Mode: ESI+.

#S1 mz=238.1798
strong (>30%): 193.122 [C12H17O2+ (C2H7N lost)] 194.096 206.130 221.154 [C14H21O2+ (NH3 lost)]
medium (5-30%): 89.061 164.085 179.109 192.084 195.103 222.161
Composition C14H24NO2+; not identified further. Class: Benzene and substituted derivatives. (p = 0.95). tR 684 s.

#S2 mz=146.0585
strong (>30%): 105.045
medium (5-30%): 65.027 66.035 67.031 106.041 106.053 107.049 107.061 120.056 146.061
Fragments with one fitting formula: 67.031 C3H3N2+, 66.035 C4H4N+. No confident formula. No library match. tR 750 s.

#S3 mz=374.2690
strong (>30%): 135.044 [C8H7O2+] 224.237 [C15H30N+ (C8H6O3 lost)] 374.270 [precursor]
medium (5-30%): 149.024 [C8H5O3+] 225.244 303.201
weak (<5%): 84.082 [C5H10N+] 92.117 147.046 [C9H7O2+] 273.187 [C18H25O2+ (C5H11NO lost)]
Best ion formula, uncertain: C23H36NO3+. (p = 0.55). tR 686 s.

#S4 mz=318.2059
strong (>30%): 135.044 [C8H7O2+ (C11H21NO lost)] 168.175 [C11H22N+ (C8H6O3 lost)] 318.206 [precursor]
medium (5-30%): 149.025 [C8H5O3+ (C11H23N lost)] 169.179 217.124 [C14H17O2+ (C5H11NO lost)] 247.137 308.812
Best ion formula, uncertain: C19H28NO3+. (p = 0.81). tR 499 s.

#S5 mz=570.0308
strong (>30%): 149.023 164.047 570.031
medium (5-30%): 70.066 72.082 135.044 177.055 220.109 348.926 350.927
Fragments with one fitting formula: 72.082 C4H10N+, 70.066 C4H8N+. No confident formula. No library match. tR 673 s.

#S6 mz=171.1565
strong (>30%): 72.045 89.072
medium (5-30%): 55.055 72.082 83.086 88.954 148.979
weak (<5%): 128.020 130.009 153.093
Likely formula C10H19NO ([M+H]+, ion C10H20NO+). The selected precursor is its M+1 isotope peak. (p = 0.79). tR 514 s.

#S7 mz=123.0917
strong (>30%): 123.093 [precursor]
medium (5-30%): 83.061 [C4H7N2+ (C3H4 lost)]
weak (<5%): 92.114 92.119
Likely formula C7H10N2 ([M+H]+, ion C7H11N2+). (p = 0.72). tR 713 s.
Ranked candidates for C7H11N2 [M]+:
- 1-methyl-3-prop-2-enylimidazol-1-ium, C=CCn1cc[n+](C)c1 0.10
- none of these 0.90

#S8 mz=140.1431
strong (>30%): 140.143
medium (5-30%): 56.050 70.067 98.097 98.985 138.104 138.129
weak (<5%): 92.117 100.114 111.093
Likely formula C9H17N ([M+H]+, ion C9H18N+). tR 717 s.

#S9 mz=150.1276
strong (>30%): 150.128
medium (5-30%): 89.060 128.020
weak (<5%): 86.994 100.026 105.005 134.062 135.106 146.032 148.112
Composition C10H16N+; not identified further. This scan alone may not settle the call. tR 675 s.

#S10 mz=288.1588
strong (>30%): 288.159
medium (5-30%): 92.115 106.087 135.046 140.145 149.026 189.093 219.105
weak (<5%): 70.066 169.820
Fragments with one fitting formula: 140.145 C9H18N+, 106.087 C4H12NO2+, 70.066 C4H8N+. No confident formula. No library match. tR 718 s.

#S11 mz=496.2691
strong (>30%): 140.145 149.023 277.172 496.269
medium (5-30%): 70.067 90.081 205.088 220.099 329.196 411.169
Fragments with one fitting formula: 140.145 C9H18N+, 70.067 C4H8N+. No confident formula. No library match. tR 675 s.

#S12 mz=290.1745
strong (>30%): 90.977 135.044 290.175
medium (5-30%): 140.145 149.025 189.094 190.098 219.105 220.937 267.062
Fragments with one fitting formula: 140.145 C9H18N+. No confident formula. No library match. tR 619 s.

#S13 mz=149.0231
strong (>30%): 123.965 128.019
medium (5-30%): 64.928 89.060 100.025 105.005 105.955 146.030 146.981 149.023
Best ion formula, uncertain: C8H5O3+. The call may need more than this one scan. Some main peaks are unassigned, so the spectrum may be mixed. tR 528 s.

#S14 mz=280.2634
strong (>30%): 57.071 [C4H9+] 81.071 [C6H9+ (C12H25NO lost)] 89.061 95.086 [C7H11+ (C11H23NO lost)] 149.024
medium (5-30%): 55.056 [C4H7+] 67.056 [C5H7+] 69.071 [C5H9+] 83.087 [C6H11+ (C12H23NO lost)] 109.103 [C8H13+ (C10H21NO lost)]
Composition C18H34NO+; not identified further. (p = 0.96). tR 703 s.

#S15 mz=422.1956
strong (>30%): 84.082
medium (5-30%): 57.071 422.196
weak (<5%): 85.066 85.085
Formula candidates: C25H28NO5+, score 0.57; C17H32N3O7S+, score 0.11. The first would be C25H27NO5 as [M+H]+. If C25H28NO5+: peaks explained: 84.082 C5H10N+, 57.071 C4H9+. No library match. tR 576 s.

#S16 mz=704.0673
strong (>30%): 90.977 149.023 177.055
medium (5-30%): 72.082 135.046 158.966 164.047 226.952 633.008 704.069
Fragments with one fitting formula: 72.082 C4H10N+. No confident formula. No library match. tR 688 s.

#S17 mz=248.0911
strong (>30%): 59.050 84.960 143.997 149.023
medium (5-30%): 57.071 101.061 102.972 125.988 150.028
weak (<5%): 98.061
Fragments with one fitting formula: 101.061 C5H9O2+, 59.050 C3H7O+, 57.071 C4H9+. No confident formula. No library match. tR 423 s.

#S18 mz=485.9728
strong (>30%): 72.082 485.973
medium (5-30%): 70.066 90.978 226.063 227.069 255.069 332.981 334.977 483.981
Fragments with one fitting formula: 72.082 C4H10N+, 70.066 C4H8N+. No confident formula. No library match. tR 499 s.

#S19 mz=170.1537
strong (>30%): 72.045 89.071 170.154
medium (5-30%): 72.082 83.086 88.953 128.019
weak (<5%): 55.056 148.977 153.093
Likely formula C10H19NO ([M+H]+, ion C10H20NO+). tR 509 s.

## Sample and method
Source given for the study: Law enforcement seizures, Powder
Preparation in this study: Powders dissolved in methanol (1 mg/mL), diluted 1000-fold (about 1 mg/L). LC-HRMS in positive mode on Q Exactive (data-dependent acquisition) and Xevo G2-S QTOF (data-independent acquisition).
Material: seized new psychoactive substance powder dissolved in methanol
Extract: methanol
Project: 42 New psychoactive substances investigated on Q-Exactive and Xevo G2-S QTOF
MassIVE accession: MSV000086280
